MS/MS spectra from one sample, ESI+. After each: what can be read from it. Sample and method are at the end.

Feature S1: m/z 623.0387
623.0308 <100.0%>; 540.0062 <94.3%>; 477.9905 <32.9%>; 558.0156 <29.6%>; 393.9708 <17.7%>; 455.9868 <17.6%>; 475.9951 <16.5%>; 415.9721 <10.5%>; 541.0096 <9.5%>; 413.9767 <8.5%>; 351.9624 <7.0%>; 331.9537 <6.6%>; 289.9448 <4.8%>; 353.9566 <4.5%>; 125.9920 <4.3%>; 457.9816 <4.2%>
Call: Likely inorganic or metal-containing ion. A better scan would help confirm this. Retention 0.1 min.

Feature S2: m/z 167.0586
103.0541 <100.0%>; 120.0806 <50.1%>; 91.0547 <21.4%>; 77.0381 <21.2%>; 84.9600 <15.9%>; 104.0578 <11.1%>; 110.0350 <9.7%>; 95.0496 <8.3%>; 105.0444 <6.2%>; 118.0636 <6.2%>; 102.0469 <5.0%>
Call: Composition C6H7N4O2+; not identified further. Much of the strong signal is not assigned to this ion. Retention 0.5 min.

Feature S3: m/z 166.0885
103.0543 <100.0%> <C8H7+ loss of CH5NO2>; 77.0387 <34.2%> <C6H5+ loss of C3H7NO2>; 120.0810 <33.3%> <C8H10N+ loss of CH2O2>; 91.0543 <19.8%> <C7H7+ loss of C2H5NO2>; 105.0448 <9.7%>; 95.0498 <9.6%> <C6H7O+ loss of C3H5NO>; 104.0573 <8.5%>; 79.0545 <5.6%> <C6H7+ loss of C3H5NO2>; 102.0461 <4.9%>; 93.0699 <3.8%>; 121.0853 <2.7%>; 118.0654 <2.7%>; 84.9597 <2.0%>; 119.0715 <1.9%>; 81.0339 <1.7%>; 110.0352 <1.5%>; 80.0504 <1.5%>; 92.0585 <1.1%>
Call: Tentatively Phenylalanine, NC(Cc1ccccc1)C(=O)O (C9H11NO2, [M+H]+). Retention 0.5 min.
Chance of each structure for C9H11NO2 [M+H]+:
- Phenylalanine, NC(Cc1ccccc1)C(=O)O 0.67
- something else 0.33

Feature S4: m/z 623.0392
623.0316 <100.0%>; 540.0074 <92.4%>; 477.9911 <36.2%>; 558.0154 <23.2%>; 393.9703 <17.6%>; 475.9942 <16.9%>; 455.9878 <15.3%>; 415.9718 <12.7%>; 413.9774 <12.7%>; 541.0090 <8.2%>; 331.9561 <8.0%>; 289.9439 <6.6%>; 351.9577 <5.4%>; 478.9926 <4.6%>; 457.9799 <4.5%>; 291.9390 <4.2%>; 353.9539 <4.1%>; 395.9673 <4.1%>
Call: Likely inorganic or metal-containing ion. A better scan would help confirm this. Retention 0.6 min.

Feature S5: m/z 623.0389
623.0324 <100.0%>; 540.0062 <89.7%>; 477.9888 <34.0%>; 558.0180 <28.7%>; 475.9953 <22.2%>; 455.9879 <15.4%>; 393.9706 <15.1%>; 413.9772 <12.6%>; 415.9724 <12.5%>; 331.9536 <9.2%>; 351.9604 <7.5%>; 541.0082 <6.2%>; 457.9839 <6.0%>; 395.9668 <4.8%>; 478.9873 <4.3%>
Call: Likely inorganic or metal-containing ion. A better scan would help confirm this. Retention 1.2 min.

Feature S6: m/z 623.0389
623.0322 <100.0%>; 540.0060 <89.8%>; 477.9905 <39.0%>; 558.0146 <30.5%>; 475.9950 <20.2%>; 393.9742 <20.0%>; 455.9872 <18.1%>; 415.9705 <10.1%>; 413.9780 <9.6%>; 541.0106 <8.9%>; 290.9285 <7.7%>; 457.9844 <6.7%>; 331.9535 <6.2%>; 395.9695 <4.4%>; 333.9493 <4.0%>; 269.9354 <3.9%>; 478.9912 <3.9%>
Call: Likely inorganic or metal-containing ion. A better scan would help confirm this. Retention 1.7 min.

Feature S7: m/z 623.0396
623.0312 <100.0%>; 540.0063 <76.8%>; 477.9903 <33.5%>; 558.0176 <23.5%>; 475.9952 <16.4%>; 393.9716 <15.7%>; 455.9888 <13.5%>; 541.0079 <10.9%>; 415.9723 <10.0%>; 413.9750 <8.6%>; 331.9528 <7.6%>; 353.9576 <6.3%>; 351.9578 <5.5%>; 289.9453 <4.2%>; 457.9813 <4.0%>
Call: Likely inorganic or metal-containing ion. A better scan would help confirm this. Retention 2.2 min.

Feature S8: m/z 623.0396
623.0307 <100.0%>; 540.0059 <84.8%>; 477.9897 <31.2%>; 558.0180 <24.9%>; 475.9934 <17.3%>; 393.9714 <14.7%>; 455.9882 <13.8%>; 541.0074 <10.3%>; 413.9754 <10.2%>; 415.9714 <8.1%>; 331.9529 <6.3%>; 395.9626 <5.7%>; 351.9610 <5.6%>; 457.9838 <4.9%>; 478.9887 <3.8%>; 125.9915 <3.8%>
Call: Likely inorganic or metal-containing ion. A better scan would help confirm this. Retention 2.8 min.

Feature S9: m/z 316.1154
182.0638 <100.0%> <C9H12NOS+ from *SCc1ncc(C)c(OC)c1C>; 120.0811 <47.5%> <C8H10N+>; 135.0554 <41.2%> <C7H7N2O+ from *c1nc2ccc(O)cc2[nH]1>; 150.0910 <35.7%> <C9H12NO+ from *Cc1ncc(C)c(OC)c1C>; 136.0753 <27.1%> <C8H10NO+ from *c1ncc(C)c(OC)c1C>; 166.0338 <12.9%>; 93.0698 <12.4%> <C7H9+>; 91.0541 <10.0%> <C7H7+>; 121.0869 <9.4%>; 86.0965 <8.4%> <C5H12N+>; 151.0979 <7.8%>; 118.0670 <6.5%> <C5H12NS+>; 77.0395 <5.9%> <C6H5+ phenyl>; 183.0693 <5.2%>; 283.1291 <5.1%>; 167.0407 <5.0%>; 146.0587 <4.4%> <C9H8NO+>; 107.0599 <3.6%>
Call: Likely 5-O-Desmethyl Omeprazole Sulfide, COc1c(C)cnc(CSc2nc3ccc(O)cc3[nH]2)c1C (C16H17N3O2S, [M+H]+). Likely class: Benzimidazoles. Retention 3.1 min.
Chance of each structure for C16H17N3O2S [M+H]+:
- 5-O-Desmethyl Omeprazole Sulfide, COc1c(C)cnc(CSc2nc3ccc(O)cc3[nH]2)c1C 0.72
- something else 0.28

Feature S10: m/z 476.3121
133.0857 <100.0%> <C6H13O3+>; 89.0595 <94.8%> <C4H9O2+>; 177.1140 <37.3%>; 86.0971 <29.9%>; 207.1151 <24.7%> <C16H15+>; 110.0717 <23.6%>; 120.0815 <22.1%>; 110.0963 <19.3%>; 141.0644 <18.7%>; 116.0685 <18.4%>; 190.1008 <18.2%>; 192.0838 <16.1%> <C7H14NO5+>; 224.0256 <15.4%>; 430.1996 <14.7%>; 147.0437 <14.5%> <C9H7O2+>; 159.0899 <13.7%>; 84.0809 <13.5%>; 326.6908 <13.0%>
Call: Best ion formula, uncertain: C20H46NO11+. A better scan would help confirm this. Retention 3.1 min.

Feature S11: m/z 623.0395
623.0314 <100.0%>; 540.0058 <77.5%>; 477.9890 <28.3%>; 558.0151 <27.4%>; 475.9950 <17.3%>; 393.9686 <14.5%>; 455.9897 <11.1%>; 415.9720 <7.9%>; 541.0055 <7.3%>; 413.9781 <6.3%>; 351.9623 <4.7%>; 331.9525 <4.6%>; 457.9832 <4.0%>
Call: Likely inorganic or metal-containing ion. A better scan would help confirm this. Retention 3.3 min.

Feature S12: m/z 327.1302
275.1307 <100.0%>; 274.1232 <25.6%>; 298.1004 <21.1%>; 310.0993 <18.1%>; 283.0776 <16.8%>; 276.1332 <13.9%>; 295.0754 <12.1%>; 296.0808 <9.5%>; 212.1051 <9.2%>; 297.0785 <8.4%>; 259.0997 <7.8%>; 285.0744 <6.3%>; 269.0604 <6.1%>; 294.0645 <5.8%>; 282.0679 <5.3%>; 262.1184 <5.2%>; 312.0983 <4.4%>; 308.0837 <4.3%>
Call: C19H20ClN2O+; most likely C19H19ClN2O as [M+H]+. No structure assigned. Retention 3.3 min.

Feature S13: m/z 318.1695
180.1025 <100.0%> <C10H14NO2+>; 124.0760 <21.1%> <C7H10NO+>; 188.0718 <11.3%> <C11H10NO2+>; 316.2850 <10.4%>; 194.0798 <8.1%> <C10H12NO3+>; 301.1597 <6.7%>; 208.0684 <6.1%>; 111.0446 <6.0%> <C6H7O2+>; 283.1071 <6.0%>; 256.0938 <5.8%> <C15H14NO3+ loss of C3H10O>; 136.0757 <5.6%> <C8H10NO+>; 181.1033 <5.6%>; 190.0903 <5.3%>; 302.1413 <4.8%>; 299.1409 <4.5%>; 259.1066 <4.4%>; 164.0714 <4.2%> <C9H10NO2+>; 139.0937 <4.1%>
Call: Best ion formula, uncertain: C18H24NO4+. Retention 3.4 min.

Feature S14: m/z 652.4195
133.0856 <100.0%> <C6H13O3+ from *CCOCCOCCO>; 89.0602 <62.8%> <C4H9O2+ from *CCOCCO>; 177.1129 <41.7%> <C8H17O4+ from *CCOCCOCCOCCO>; 221.1385 <20.3%> <C10H21O5+ from *CCOCCOCCOCCOCCO>; 635.3834 <19.6%> <C28H59O15+ loss of NH3>; 131.0702 <12.0%> <C6H11O3+>; 134.0878 <9.5%>; 265.1608 <8.9%> <C12H25O6+ from *CCOCCOCCOCCOCCOCCO>; 309.1922 <7.8%>; 178.1157 <6.7%>; 156.0807 <6.5%> <C11H10N+>; 135.0906 <5.9%>; 652.4113 <5.0%> <precursor>; 650.2566 <4.6%>; 398.2416 <4.4%>; 90.0621 <4.3%>; 274.1152 <4.3%>; 591.3632 <4.2%>
Call: Likely HO-PEG14-OH, OCCOCCOCCOCCOCCOCCOCCOCCOCCOCCOCCOCCOCCOCCO (C28H58O15, [M+NH4]+). Likely class: Organooxygen compounds. Retention 3.5 min.
Chance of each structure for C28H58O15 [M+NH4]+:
- HO-PEG14-OH, OCCOCCOCCOCCOCCOCCOCCOCCOCCOCCOCCOCCOCCOCCO 0.84
- something else 0.16

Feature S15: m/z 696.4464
133.0859 <100.0%> <C6H13O3+>; 89.0595 <80.1%> <C4H9O2+>; 177.1125 <40.8%> <C8H17O4+>; 679.4093 <19.6%> <C30H63O16+ loss of NH3>; 221.1360 <11.2%> <C10H21O5+>; 175.0969 <10.2%> <C8H15O4+>; 265.1616 <8.9%> <C12H25O6+>; 693.2545 <8.9%>; 87.0470 <8.4%>; 564.2680 <8.3%>; 229.1204 <7.1%> <C15H17O2+>; 547.6599 <7.1%>; 571.6122 <7.1%>
Call: Tentatively HO-PEG15-OH, OCCOCCOCCOCCOCCOCCOCCOCCOCCOCCOCCOCCOCCOCCOCCO (C30H62O16, [M+NH4]+). Likely class: Organooxygen compounds. Retention 3.6 min.
Chance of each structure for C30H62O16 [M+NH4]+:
- HO-PEG15-OH, OCCOCCOCCOCCOCCOCCOCCOCCOCCOCCOCCOCCOCCOCCOCCO 0.61
- something else 0.39

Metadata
Species: Homo sapiens
Acquired on: maXis
Preparation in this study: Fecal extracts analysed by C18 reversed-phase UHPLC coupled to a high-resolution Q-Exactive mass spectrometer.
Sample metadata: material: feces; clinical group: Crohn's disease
Title: IBD Severity Part 2 Human Samples
Keywords: Human, IBD, Fecal, Serum
